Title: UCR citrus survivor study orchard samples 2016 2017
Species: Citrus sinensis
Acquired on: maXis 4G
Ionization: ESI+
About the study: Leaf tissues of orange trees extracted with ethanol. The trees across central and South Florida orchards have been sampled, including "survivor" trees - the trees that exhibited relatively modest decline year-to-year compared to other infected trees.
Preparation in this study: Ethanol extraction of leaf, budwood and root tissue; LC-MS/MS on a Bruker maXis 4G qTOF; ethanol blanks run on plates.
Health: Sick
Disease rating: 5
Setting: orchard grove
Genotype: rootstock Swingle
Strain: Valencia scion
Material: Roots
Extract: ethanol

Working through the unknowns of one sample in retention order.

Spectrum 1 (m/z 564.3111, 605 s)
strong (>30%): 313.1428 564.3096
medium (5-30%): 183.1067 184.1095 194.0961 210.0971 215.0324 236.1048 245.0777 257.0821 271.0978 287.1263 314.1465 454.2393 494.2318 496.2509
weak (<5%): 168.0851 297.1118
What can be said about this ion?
Tentative composition C37H42NO4+. Estimated probability 0.53.
Fragment ions: 194.0961: C14H12N+; 215.0324: C12H7O4+; 236.1048: C16H14NO+; 257.0821: C15H13O4+; 271.0978: C16H15O4+; 287.1263: C17H19O4+; 297.1118: C18H17O4+; 313.1428: C19H21O4+; 454.2393: C30H32NO3+; 494.2318: C32H32NO4+ (loss of C5H10); 496.2509: C32H34NO4+ (loss of C5H8); 564.3096: C37H42NO4+ precursor

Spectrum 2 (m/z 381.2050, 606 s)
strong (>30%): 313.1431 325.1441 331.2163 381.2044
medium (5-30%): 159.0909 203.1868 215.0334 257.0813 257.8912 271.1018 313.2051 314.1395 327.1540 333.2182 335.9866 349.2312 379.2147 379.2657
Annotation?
Composition C24H29O4+; not identified further. A better scan would help confirm this.

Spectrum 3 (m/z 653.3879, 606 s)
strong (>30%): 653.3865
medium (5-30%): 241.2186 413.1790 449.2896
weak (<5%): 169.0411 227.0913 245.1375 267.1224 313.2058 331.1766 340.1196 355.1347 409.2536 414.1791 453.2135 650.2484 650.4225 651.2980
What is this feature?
Ion C33H58NaO11+, likely [M+Na]+ of C33H58O11; structure open. A better scan would help confirm this. Estimated probability 0.85.
Fragment ions: 227.0913: C11H15O5+; 267.1224: C14H19O5+; 331.1766: C16H27O7+; 409.2536: C21H38NaO6+; 653.3865: C33H58NaO11+ precursor

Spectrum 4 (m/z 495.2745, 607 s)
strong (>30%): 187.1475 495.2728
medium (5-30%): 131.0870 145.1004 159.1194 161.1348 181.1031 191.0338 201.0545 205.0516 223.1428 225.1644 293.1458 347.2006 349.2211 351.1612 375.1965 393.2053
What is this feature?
Tentative composition C30H39O6+. A better scan would help confirm this. Estimated probability 0.79.
Fragment ions: 145.1004: C11H13+; 187.1475: C14H19+; 191.0338: C10H7O4+; 201.0545: C12H9O3+; 225.1644: C17H21+; 347.2006: C24H27O2+; 351.1612: C22H23O4+; 375.1965: C25H27O3+; 393.2053: C25H29O4+; 495.2728: C30H39O6+ precursor

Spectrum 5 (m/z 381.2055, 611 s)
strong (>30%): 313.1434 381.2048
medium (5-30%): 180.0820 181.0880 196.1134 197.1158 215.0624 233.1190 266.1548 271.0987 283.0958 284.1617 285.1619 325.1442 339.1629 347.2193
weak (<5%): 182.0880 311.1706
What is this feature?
Composition C24H29O4+; not identified further. A better scan would help confirm this.

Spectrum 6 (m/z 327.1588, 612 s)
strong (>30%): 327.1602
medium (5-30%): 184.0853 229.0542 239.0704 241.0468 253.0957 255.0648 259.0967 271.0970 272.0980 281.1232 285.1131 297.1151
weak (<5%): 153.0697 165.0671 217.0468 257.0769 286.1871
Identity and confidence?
Ion C20H23O4+, likely [M+H]+ of C20H22O4; structure open.

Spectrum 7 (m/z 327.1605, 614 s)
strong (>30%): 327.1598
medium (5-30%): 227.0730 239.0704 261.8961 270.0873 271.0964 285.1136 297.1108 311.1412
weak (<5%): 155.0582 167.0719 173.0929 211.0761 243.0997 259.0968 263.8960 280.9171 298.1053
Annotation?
Tentative composition C20H23O4+.

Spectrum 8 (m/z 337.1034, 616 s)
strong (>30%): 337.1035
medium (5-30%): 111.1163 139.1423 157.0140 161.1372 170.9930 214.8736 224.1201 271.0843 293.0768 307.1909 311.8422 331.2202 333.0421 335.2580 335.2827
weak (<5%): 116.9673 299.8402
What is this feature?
Tentative composition C18H18NaO5+. A better scan would help confirm this.

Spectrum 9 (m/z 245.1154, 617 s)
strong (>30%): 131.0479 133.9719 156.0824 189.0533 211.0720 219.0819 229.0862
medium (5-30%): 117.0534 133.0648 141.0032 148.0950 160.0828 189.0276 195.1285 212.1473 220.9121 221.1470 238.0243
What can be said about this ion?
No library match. No formula scored well. Precursor loses C4H8 to 189.0533. Fragments with one fitting formula: 117.0534 C5H9O3+.

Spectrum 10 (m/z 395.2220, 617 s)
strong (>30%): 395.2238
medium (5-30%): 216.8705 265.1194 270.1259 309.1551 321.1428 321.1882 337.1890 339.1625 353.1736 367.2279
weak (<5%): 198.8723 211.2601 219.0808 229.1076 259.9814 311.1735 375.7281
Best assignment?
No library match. No formula scored well. Precursor loses CO to 367.2279, C3H6 to 353.1736.

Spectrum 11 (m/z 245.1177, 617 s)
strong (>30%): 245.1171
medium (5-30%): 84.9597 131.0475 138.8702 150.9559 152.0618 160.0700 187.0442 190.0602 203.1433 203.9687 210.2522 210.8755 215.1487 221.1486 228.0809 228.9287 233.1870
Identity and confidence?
Tentative composition C15H17O3+. A better scan would help confirm this.

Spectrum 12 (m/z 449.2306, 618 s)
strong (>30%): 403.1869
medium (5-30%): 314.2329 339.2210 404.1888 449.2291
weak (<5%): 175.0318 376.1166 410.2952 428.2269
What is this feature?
Ion C26H34NaO5+, likely [M+Na]+ of C26H34O5; structure open. A better scan would help confirm this. Estimated probability 0.77.
Fragment ions: 403.1869: C24H28NaO4+ (loss of C2H6O); 449.2291: C26H34NaO5+ precursor

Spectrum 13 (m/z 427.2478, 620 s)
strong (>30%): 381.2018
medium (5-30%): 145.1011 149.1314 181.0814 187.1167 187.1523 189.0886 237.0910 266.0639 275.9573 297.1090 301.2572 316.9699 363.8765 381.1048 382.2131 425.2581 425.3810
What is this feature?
Tentative composition C26H35O5+. Some main peaks are unassigned, so the spectrum may be mixed.

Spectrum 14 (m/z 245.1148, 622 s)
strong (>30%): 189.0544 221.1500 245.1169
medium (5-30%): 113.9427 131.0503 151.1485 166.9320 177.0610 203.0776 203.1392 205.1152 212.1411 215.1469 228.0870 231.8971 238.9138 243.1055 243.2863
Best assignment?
Composition C15H17O3+; not identified further. A better scan would help confirm this.

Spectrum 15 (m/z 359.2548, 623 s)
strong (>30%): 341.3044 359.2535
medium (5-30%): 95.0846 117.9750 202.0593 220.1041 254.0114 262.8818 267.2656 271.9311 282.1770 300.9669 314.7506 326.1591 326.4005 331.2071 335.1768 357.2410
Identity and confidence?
Composition C21H36NaO3+; not identified further. Another ion of the same compound would help confirm this.

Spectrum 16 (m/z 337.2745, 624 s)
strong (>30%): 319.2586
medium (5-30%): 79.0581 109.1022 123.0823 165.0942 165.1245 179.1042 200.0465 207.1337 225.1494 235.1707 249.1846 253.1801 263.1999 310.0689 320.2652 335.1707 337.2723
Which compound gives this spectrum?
Tentative composition C21H37O3+.

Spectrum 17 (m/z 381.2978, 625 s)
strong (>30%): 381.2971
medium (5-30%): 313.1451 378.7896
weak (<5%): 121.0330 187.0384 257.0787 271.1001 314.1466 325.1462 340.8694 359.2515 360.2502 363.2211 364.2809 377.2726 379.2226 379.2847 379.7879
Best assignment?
Composition C21H42NaO4+; not identified further. Another ion of the same compound would help confirm this.

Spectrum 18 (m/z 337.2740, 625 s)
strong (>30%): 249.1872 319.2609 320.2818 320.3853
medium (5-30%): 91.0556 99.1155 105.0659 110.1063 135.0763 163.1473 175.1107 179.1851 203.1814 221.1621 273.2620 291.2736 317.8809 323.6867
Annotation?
Composition C21H37O3+; not identified further.

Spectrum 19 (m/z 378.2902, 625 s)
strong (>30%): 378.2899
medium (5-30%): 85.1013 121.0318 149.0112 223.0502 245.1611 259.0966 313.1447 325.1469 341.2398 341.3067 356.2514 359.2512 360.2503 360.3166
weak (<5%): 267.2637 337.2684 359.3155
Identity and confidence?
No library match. No formula scored well. Fragments with one fitting formula: 85.1013 C6H13+.

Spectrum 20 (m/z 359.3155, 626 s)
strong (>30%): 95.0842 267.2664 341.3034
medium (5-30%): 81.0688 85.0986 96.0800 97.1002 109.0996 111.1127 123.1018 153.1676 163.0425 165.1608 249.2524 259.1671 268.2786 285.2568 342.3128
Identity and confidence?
Probably MG 18:0, C21H42O4, as [M+H]+. Estimated probability 0.73.
Fragment ions: 81.0688: C6H9+; 95.0842: C7H11+; 97.1002: C7H13+; 109.0996: C8H13+; 267.2664: C18H35O+ (loss of C3H8O3); 341.3034: C21H41O3+ (loss of H2O)

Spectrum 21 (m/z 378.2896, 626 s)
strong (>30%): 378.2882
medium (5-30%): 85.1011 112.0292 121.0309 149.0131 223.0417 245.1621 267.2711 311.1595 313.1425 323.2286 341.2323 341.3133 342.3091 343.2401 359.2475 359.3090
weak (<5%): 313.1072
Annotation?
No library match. No formula scored well. Fragments with one fitting formula: 85.1011 C6H13+.

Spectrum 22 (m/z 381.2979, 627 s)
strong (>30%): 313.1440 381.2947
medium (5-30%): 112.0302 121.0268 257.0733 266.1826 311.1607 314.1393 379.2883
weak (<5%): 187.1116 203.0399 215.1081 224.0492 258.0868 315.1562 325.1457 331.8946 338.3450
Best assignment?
Composition C21H42NaO4+; not identified further. Another ion of the same compound would help confirm this.

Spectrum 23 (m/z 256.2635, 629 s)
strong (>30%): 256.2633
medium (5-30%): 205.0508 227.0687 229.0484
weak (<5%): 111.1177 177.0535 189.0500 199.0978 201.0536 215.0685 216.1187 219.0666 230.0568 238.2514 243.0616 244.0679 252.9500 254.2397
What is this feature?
Tentative composition C16H34NO+.

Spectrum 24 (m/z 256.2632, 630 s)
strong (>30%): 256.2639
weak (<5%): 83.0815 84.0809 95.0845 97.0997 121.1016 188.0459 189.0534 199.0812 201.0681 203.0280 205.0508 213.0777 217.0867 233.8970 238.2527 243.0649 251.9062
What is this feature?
Tentative composition C16H34NO+.

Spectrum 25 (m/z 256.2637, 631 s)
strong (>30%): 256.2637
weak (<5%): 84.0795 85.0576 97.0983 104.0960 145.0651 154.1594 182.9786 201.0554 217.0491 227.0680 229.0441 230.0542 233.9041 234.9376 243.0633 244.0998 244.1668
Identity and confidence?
Tentative composition C16H34NO+. A better scan would help confirm this.
